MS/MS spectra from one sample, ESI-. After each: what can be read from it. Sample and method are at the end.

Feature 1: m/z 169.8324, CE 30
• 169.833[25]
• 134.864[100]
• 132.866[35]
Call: Reads as inorganic or metal-containing ion. A better scan would help confirm this. Eluted at 3.1 min.

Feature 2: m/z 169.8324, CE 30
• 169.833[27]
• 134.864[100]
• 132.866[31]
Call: Reads as inorganic or metal-containing ion. A better scan would help confirm this. Eluted at 4.3 min.

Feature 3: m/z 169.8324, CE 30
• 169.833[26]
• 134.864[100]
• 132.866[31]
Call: Reads as inorganic or metal-containing ion. A better scan would help confirm this. Eluted at 4.1 min.

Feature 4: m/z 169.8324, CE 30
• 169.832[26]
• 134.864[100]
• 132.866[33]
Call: Reads as inorganic or metal-containing ion. A better scan would help confirm this. Eluted at 4.1 min.

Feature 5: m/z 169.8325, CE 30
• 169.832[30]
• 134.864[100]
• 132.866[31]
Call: Reads as inorganic or metal-containing ion. A better scan would help confirm this. Eluted at 4.4 min.

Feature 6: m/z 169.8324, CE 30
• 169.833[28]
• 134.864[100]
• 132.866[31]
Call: Reads as inorganic or metal-containing ion. A better scan would help confirm this. Eluted at 3.0 min.

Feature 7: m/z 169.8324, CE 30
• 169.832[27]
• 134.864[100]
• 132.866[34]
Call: Reads as inorganic or metal-containing ion. A better scan would help confirm this. Eluted at 2.8 min.

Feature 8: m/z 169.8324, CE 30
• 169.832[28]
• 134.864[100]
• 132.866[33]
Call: Reads as inorganic or metal-containing ion. A better scan would help confirm this. Eluted at 3.2 min.

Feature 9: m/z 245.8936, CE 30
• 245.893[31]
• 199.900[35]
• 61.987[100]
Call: Reads as inorganic or metal-containing ion. Eluted at 2.3 min.

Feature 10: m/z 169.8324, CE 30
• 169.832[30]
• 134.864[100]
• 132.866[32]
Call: Reads as inorganic or metal-containing ion. A better scan would help confirm this. Eluted at 2.9 min.

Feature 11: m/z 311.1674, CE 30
• 311.167[100] [C17H27O3S- (precursor)]
• 286.989[1]
• 183.011[5] [C8H7O3S-]
• 68.034[1]
Call: Ion formula probably C17H27O3S-. Eluted at 4.1 min.

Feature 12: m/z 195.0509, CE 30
• 195.051[100] [C7H7N4O3- (precursor)]
• 180.027[43]
• 110.034[2] [C4H4N3O-]
Call: [M-H]- of C7H8N4O3; best candidate, uncertain: 1,7-dimethyluric acid, Cn1c(=O)[nH]c2[nH]c(=O)n(C)c2c1=O. Eluted at 4.5 min.
Possible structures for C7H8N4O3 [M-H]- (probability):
  58% 1,7-dimethyluric acid, Cn1c(=O)[nH]c2[nH]c(=O)n(C)c2c1=O
  7% 6,8-dihydroxy-3,7-dimethylpurin-2-one, Cn1c(=O)[nH]c(=O)c2c1[nH]c(=O)n2C
  5% 1,3-dimethyluric acid, Cn1c(=O)c2[nH]c(=O)[nH]c2n(C)c1=O
  30% something else

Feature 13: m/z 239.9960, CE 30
• 239.996[59] [C9H6NO5S- (precursor)]
• 160.039[100] [C9H6NO2-]
Call: C9H6NO5S-; most likely C9H7NO5S as [M-H]-. No structure assigned. Eluted at 3.0 min.
Possible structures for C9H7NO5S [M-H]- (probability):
  5% (2-oxo-1H-quinolin-8-yl) hydrogen sulfate, O=c1ccc2cccc(OS(=O)(=O)O)c2[nH]1
  3% (8-hydroxyquinolin-5-yl) hydrogen sulfate, O=S(=O)(O)Oc1ccc(O)c2ncccc12
  3% O=S(=O)(O)Oc1cncc2cccc(O)c12 (in silico)
  89% something else

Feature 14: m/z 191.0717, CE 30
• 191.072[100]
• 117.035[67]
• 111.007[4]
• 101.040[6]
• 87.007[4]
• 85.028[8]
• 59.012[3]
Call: Tentative formulas, best first: C11H11O3- (86% of fragment height). Top candidate: [M-H]- of C11H12O3. Assuming C11H11O3-: peaks explained: 117.035 C8H5O-, 111.007 C5H3O3-, 101.040 C8H5-, 87.007 C3H3O3-, 85.028 C4H5O2-, 59.012 C2H3O2-. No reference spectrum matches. Eluted at 3.0 min.

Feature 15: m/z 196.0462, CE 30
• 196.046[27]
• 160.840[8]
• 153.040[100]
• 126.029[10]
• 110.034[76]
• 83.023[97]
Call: Losses from the precursor: HNCO to 153.040. Tentative formulas, best first: C6H6N5O3- (90% of fragment height). Top candidate: [M-H]- of C6H7N5O3. Assuming C6H6N5O3-: main product ions: 153.040 C5H5N4O2-, 126.029 C4H4N3O2-, 110.034 C4H4N3O-, 83.023 C3H3N2O-. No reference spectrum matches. Eluted at 3.4 min.

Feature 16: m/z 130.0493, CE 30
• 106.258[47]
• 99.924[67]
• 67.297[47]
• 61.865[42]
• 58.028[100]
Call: The ion is C5H8NO3-. A better scan would help confirm this. Much of the strong signal is not assigned to this ion. Eluted at 3.0 min.

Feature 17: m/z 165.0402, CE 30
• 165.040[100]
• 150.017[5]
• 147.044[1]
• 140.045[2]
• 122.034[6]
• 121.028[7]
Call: The ion is C5H9O6-. May be an in-source fragment. Eluted at 3.4 min.

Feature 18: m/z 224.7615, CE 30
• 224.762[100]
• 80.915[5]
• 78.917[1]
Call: Reads as inorganic or metal-containing ion. A better scan would help confirm this. Eluted at 4.5 min.

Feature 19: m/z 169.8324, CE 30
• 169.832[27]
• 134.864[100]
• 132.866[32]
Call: Reads as inorganic or metal-containing ion. A better scan would help confirm this. Eluted at 2.9 min.

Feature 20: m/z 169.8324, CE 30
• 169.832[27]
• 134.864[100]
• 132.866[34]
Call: Reads as inorganic or metal-containing ion. A better scan would help confirm this. Eluted at 3.0 min.

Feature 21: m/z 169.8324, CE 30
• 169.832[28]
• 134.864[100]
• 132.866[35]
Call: Reads as inorganic or metal-containing ion. A better scan would help confirm this. Eluted at 3.3 min.

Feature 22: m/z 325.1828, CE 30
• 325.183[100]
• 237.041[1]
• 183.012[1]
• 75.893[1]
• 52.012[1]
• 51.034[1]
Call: The ion is C18H29O3S-. A better scan would help confirm this. Eluted at 4.1 min.

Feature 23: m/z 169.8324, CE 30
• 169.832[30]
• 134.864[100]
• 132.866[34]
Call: Reads as inorganic or metal-containing ion. A better scan would help confirm this. Eluted at 3.1 min.

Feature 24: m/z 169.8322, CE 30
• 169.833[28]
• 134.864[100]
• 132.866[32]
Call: Reads as inorganic or metal-containing ion. A better scan would help confirm this. Eluted at 2.3 min.

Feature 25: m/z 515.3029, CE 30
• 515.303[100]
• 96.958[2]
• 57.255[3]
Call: The ion is C27H47O7S-. A better scan would help confirm this. Eluted at 3.0 min.

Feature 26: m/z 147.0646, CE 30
• 77.332[22]
• 68.741[19]
• 63.822[23]
• 59.012[100] [C2H3O2-]
Call: Ion formula probably C6H11O4-. A better scan would help confirm this. Eluted at 3.0 min.
Possible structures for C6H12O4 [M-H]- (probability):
  8% 3-(dihydroxymethyl)pentanoic acid, CCC(CC(=O)O)C(O)O
  3% 2-hydroperoxy-3,3-dimethylbutanoic acid, CC(C)(C)C(OO)C(=O)O
  89% something else

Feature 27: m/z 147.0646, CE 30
• 147.065[9] [C6H11O4- (precursor)]
• 123.051[5]
• 112.887[6]
• 59.012[100] [C2H3O2-]
• 57.033[6] [C3H5O-]
Call: Ion formula probably C6H11O4-. Eluted at 2.9 min.
Possible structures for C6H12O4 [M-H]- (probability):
  44% Mevalonate, CC(O)(CCO)CC(=O)O
  56% something else

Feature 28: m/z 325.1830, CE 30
• 325.183[100] [C18H29O3S- (precursor)]
• 214.182[1]
• 183.011[3] [C8H7O3S-]
Call: C18H29O3S-; most likely C18H30O3S as [M-H]-. No structure assigned. A better scan would help confirm this. Eluted at 2.9 min.
Possible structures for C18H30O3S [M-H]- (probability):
  26% Dodecylbenzenesulfonic acid, CCCCCCCCCCCCc1ccc(S(=O)(=O)O)cc1
  9% 4-dodecan-3-ylbenzenesulfonic acid, CCCCCCCCCC(CC)c1ccc(S(=O)(=O)O)cc1
  4% 2-dodecylbenzenesulfonic acid, CCCCCCCCCCCCc1ccccc1S(=O)(=O)O
  61% something else

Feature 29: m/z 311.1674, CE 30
• 311.167[100] [C17H27O3S- (precursor)]
• 292.890[1]
• 263.934[1]
• 184.018[1]
• 183.010[5] [C8H7O3S-]
• 141.976[1]
• 93.080[1]
• 85.938[1]
• 59.017[1]
• 52.904[1]
Call: Ion formula probably C17H27O3S-. A better scan would help confirm this. Eluted at 2.9 min.

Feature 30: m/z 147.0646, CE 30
• 147.064[9] [C6H11O4- (precursor)]
• 144.324[6]
• 141.204[6]
• 109.552[6]
• 76.303[5]
• 63.629[6]
• 63.186[5]
• 60.075[5]
• 59.012[100] [C2H3O2-]
Call: Ion formula probably C6H11O4-. A better scan would help confirm this. Eluted at 2.9 min.
Possible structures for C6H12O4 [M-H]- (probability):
  8% 3-(dihydroxymethyl)pentanoic acid, CCC(CC(=O)O)C(O)O
  3% 2-hydroperoxy-3,3-dimethylbutanoic acid, CC(C)(C)C(OO)C(=O)O
  89% something else

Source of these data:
Source: Homo sapiens
Acquired on: Thermo Q Exactive Plus Orbitrap
Study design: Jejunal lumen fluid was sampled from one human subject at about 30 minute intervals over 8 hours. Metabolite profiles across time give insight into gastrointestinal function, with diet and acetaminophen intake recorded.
This injection: material: jejunum lumen supernatant; method: HILIC, negative mode; time: time point 17; factor: Time point 17
Data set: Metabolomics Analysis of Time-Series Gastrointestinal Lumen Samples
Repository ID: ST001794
